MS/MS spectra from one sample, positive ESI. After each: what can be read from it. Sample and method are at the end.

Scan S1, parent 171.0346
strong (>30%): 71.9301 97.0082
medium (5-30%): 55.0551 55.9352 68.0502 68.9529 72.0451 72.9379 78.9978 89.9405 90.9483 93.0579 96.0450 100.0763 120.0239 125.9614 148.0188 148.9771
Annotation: Small ions: 96.0450 C5H6NO+. No confident formula. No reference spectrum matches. tR 88 s.

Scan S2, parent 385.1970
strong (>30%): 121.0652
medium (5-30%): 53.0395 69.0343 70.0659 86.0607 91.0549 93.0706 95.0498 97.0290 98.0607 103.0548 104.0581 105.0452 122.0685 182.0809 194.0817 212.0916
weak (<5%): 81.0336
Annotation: Small ions: 121.0652 C8H9O+, 105.0452 C6H5N2+, 103.0548 C8H7+, 98.0607 C5H8NO+, 97.0290 C5H5O2+, 95.0498 C6H7O+, 93.0706 C7H9+, 91.0549 C7H7+, 86.0607 C4H8NO+. Often a marker: 91.0549 (benzyl or tropylium); isomers are possible. Candidate ion formulas, none certain: C18H29N2O7+, score 0.50. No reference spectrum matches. tR 89 s.

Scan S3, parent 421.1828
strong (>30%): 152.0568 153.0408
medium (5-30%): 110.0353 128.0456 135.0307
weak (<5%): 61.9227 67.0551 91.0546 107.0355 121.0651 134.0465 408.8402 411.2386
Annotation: Small ions: 135.0307 C5H3N4O+, 110.0353 C4H4N3O+. Candidate ion formulas, none certain: C18H25N6O6+, score 0.21. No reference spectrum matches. tR 90 s.

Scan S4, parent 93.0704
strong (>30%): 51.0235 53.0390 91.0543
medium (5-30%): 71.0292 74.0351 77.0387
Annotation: Losses from the precursor: C3H6 to 51.0235. Small ions: 91.0543 C7H7+, 77.0387 C6H5+, 53.0390 C4H5+, 51.0235 C4H3+. Often a marker: 91.0543 (benzyl or tropylium); isomers are possible. No confident formula. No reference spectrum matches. tR 90 s.

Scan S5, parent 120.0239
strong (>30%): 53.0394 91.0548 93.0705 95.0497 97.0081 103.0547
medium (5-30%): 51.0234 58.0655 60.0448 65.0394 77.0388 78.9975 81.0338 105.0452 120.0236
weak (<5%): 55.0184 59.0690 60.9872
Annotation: Small ions: 60.0448 C2H6NO+. No confident formula. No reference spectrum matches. tR 94 s.

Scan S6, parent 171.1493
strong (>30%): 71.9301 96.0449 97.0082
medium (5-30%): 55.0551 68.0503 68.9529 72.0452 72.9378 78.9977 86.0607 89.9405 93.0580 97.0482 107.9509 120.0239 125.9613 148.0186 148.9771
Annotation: Best ion formula, uncertain: C9H19N2O+. This spectrum alone may not be enough to confirm it. Some main peaks are unassigned, so the spectrum may be mixed. tR 94 s.

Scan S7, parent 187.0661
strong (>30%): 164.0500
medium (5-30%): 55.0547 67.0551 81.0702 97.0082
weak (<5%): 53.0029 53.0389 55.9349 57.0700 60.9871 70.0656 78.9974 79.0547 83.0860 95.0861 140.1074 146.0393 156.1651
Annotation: No confident formula. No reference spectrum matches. tR 97 s.

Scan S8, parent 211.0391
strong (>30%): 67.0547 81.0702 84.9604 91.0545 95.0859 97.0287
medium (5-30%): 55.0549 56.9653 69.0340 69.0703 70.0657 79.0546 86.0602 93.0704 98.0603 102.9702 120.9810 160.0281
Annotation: Small ions: 86.0602 C4H8NO+, 70.0657 C4H8N+, 69.0703 C5H9+, 69.0340 C4H5O+, 67.0547 C5H7+. No confident formula. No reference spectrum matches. tR 97 s.

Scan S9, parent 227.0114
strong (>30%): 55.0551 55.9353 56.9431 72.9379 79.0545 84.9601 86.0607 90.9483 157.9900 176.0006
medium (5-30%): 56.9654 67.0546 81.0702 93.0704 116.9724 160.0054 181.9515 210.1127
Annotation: Reads as iron adduct ion (FeC7H11N2O3+). tR 97 s.

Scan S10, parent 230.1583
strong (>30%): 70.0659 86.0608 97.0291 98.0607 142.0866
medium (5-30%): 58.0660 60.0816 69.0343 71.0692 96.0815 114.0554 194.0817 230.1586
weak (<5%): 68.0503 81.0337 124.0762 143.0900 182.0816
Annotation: Best ion formula, uncertain: C11H21N2O3+. The selected precursor is its M+1 isotope peak. tR 100 s.

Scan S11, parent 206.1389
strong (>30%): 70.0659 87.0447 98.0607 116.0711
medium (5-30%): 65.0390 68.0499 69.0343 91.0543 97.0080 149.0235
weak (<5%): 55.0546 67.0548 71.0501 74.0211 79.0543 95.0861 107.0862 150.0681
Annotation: Likely formula C9H19NO4 ([M+H]+, ion C9H20NO4+). tR 102 s.
Annotated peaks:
- m/z 116.0711 C5H10NO2+ loss of C4H10O2
- m/z 98.0607 C5H8NO+ loss of C4H12O3
- m/z 91.0543 C7H7+ loss of C2H13NO4
- m/z 87.0447 C4H7O2+ loss of C5H13NO2
- m/z 70.0659 C4H8N+ loss of C5H12O4
- m/z 69.0343 C4H5O+ loss of C5H15NO3
- m/z 68.0499 C4H6N+ loss of C5H14O4
- m/z 67.0548 C5H7+ loss of C4H13NO4
- m/z 65.0390 C5H5+ loss of C4H15NO4

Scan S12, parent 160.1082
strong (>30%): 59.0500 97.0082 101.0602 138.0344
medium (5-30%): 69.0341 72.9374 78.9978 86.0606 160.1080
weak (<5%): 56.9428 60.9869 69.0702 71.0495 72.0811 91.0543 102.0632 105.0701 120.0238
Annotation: Best ion formula, uncertain: C6H14N3O2+. Some main peaks are unassigned, so the spectrum may be mixed. tR 103 s.

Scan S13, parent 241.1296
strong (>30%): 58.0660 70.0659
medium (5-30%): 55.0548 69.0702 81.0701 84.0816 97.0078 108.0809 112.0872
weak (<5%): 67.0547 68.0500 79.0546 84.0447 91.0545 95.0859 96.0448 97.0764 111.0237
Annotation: [M+H]+ of C10H16N4O3; best candidate, uncertain: Anserine, Cn1cncc1CC(NC(=O)CCN)C(=O)O. This spectrum alone may not be enough to confirm it. tR 107 s.
Candidates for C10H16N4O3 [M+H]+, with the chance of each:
- Anserine, Cn1cncc1CC(NC(=O)CCN)C(=O)O, p=53%
- none of these, p=47%
Annotated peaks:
- m/z 112.0872 C5H10N3+ loss of C5H7NO3
- m/z 108.0809 C7H10N+ loss of C3H7N3O3
- m/z 96.0448 C5H6NO+ loss of C5H11N3O2
- m/z 84.0816 C5H10N+ loss of C5H7N3O3
- m/z 81.0701 C6H9+ loss of C4H8N4O3
- m/z 79.0546 C6H7+ loss of C4H10N4O3
- m/z 70.0659 C4H8N+ loss of C6H9N3O3
- m/z 69.0702 C5H9+ loss of C5H8N4O3
- m/z 58.0660 C3H8N+ loss of C7H9N3O3
- m/z 55.0548 C4H7+ loss of C6H10N4O3

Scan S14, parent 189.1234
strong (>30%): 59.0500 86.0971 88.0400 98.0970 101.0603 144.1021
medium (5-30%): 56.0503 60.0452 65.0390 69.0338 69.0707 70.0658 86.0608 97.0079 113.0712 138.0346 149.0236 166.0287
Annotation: Likely formula C8H16N2O3 ([M+H]+, ion C8H17N2O3+). tR 107 s.
Annotated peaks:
- m/z 144.1021 C7H14NO2+ loss of CH3NO
- m/z 113.0712 C5H9N2O+ loss of C3H8O2
- m/z 101.0603 C5H9O2+ loss of C3H8N2O
- m/z 98.0970 C6H12N+ loss of C2H5NO3
- m/z 88.0400 C3H6NO2+ loss of C5H11NO
- m/z 86.0971 C5H12N+ loss of C3H5NO3
- m/z 86.0608 C4H8NO+ loss of C4H9NO2
- m/z 70.0658 C4H8N+ loss of C4H9NO3
- m/z 69.0707 C5H9+ loss of C3H8N2O3
- m/z 69.0338 C4H5O+ loss of C4H12N2O2
- m/z 65.0390 C5H5+ loss of C3H12N2O3
- m/z 60.0452 C2H6NO+ loss of C6H11NO2
- m/z 59.0500 C3H7O+ loss of C5H10N2O2
- m/z 56.0503 C3H6N+ loss of C5H11NO3

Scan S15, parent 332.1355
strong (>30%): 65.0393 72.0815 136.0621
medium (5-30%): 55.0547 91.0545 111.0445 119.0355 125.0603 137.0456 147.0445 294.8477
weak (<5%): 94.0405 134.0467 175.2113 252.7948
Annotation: Small ions: 136.0621 C5H6N5+, 125.0603 C7H9O2+, 119.0355 C5H3N4+, 111.0445 C6H7O2+, 91.0545 C7H7+, 55.0547 C4H7+. Often a marker: 136.0621 (protonated adenine), 91.0545 (benzyl or tropylium); isomers are possible. No confident formula. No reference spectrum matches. tR 108 s.

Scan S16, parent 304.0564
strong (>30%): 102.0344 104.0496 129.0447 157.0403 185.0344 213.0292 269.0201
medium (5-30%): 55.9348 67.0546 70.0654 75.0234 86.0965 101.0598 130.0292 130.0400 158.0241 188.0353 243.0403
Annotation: Losses from the precursor: H2O + NH3 to 269.0201. Small ions: 130.0400 C7H4N3+, 129.0447 C8H5N2+, 104.0496 C7H6N+, 102.0344 C7H4N+, 101.0598 C5H9O2+, 86.0965 C5H12N+, 70.0654 C4H8N+, 67.0546 C5H7+. Often a marker: 70.0654 (proline immonium); isomers are possible. No confident formula. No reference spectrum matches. tR 111 s.

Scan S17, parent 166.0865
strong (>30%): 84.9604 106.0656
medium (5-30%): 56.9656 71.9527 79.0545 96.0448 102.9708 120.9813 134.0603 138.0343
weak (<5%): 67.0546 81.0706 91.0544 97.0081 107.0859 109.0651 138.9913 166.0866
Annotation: Best ion formula, uncertain: C9H12NO2+. Some main peaks are unassigned, so the spectrum may be mixed. tR 111 s.

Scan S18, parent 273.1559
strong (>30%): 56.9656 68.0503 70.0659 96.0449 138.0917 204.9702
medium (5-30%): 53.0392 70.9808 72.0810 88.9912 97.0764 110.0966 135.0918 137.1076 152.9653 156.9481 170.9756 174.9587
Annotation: Small ions: 138.0917 C8H12NO+, 137.1076 C8H13N2+, 135.0918 C8H11N2+, 110.0966 C7H12N+, 97.0764 C5H9N2+, 96.0449 C5H6NO+, 72.0810 C4H10N+. No confident formula. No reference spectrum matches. tR 118 s.

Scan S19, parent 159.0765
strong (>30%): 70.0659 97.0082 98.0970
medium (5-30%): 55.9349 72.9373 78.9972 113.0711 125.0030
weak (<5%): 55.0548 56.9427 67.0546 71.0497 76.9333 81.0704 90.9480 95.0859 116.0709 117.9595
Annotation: Best ion formula, uncertain: C6H11N2O3+. Some main peaks are unassigned, so the spectrum may be mixed. tR 119 s.

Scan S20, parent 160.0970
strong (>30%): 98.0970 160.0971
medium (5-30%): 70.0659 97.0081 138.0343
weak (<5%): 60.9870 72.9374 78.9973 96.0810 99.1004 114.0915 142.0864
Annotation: Likely formula C7H13NO3 ([M+H]+, ion C7H14NO3+). tR 120 s.
Annotated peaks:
- m/z 160.0971 precursor
- m/z 98.0970 C6H12N+ loss of CH2O3
- m/z 70.0659 C4H8N+ loss of C3H6O3

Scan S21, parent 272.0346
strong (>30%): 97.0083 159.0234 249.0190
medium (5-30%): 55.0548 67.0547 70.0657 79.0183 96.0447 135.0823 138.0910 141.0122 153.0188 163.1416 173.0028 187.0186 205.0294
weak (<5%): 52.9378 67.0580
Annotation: Small ions: 96.0447 C5H6NO+, 79.0183 C5H3O+, 70.0657 C4H8N+, 67.0547 C5H7+, 55.0548 C4H7+. No confident formula. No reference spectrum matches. tR 121 s.

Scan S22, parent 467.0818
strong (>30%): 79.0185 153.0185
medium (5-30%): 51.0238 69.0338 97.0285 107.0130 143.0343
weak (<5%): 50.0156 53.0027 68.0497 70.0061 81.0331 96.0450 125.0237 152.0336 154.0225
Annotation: [M+H-H2O]+ of C20H20O14; a weak lead is O=C(OCC1OC(OC(=O)c2cc(O)c(O)c(O)c2)C(O)C(O)C1O)c1cc(O)c(O)c(O)c1 or something close to it. Class: Benzene and substituted derivatives. tR 123 s.
Candidates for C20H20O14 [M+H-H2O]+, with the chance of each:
- Hamamelitannin, O=C(OCC1OC(O)C(O)(COC(=O)c2cc(O)c(O)c(O)c2)C1O)c1cc(O)c(O)c(O)c1, p=10%
- O=C(OCC1OC(O)C(OC(=O)c2cc(O)c(O)c(O)c2)C(O)C1O)c1cc(O)c(O)c(O)c1, p=9%
- O=C(OCC1OC(OC(=O)c2cc(O)c(O)c(O)c2)C(O)C(O)C1O)c1cc(O)c(O)c(O)c1, p=8%
- O=CC(O)C(O)C(OC(=O)c1cc(O)c(O)c(O)c1)C(O)COC(=O)c1cc(O)c(O)c(O)c1, p=6%
- O=C(OCC1OC(O)C(O)C(OC(=O)c2cc(O)c(O)c(O)c2)C1O)c1cc(O)c(O)c(O)c1, p=4%
- none of these, p=63%
Annotated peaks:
- m/z 153.0185 C7H5O4+
- m/z 143.0343 C6H7O4+
- m/z 125.0237 C6H5O3+
- m/z 97.0285 C5H5O2+
- m/z 79.0185 C5H3O+
- m/z 69.0338 C4H5O+
- m/z 51.0238 C4H3+

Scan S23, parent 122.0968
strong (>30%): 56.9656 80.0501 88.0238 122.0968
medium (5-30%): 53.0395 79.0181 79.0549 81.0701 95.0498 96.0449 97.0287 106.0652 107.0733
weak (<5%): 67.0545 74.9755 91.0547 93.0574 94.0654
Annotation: Likely formula C8H11N ([M+H]+, ion C8H12N+). tR 128 s.

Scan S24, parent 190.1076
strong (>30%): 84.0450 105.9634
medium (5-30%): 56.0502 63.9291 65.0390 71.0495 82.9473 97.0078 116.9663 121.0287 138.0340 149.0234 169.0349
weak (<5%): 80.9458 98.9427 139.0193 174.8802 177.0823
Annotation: Best ion formula, uncertain: C8H16NO4+. Some main peaks are unassigned, so the spectrum may be mixed. tR 128 s.

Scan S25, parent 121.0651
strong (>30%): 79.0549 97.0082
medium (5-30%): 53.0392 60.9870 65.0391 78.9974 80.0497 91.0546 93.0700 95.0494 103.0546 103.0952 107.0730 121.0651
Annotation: The ion is C8H9O+. tR 132 s.
Annotated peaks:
- m/z 121.0651 precursor
- m/z 103.0546 C8H7+ loss of H2O
- m/z 95.0494 C6H7O+ loss of C2H2
- m/z 93.0700 C7H9+ loss of CO
- m/z 91.0546 C7H7+ loss of CH2O
- m/z 79.0549 C6H7+ loss of C2H2O
- m/z 65.0391 C5H5+ loss of C3H4O
- m/z 53.0392 C4H5+ loss of C4H4O

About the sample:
Instrument: Thermo-Fisher Q-Orbitrap MS/MS
Preparation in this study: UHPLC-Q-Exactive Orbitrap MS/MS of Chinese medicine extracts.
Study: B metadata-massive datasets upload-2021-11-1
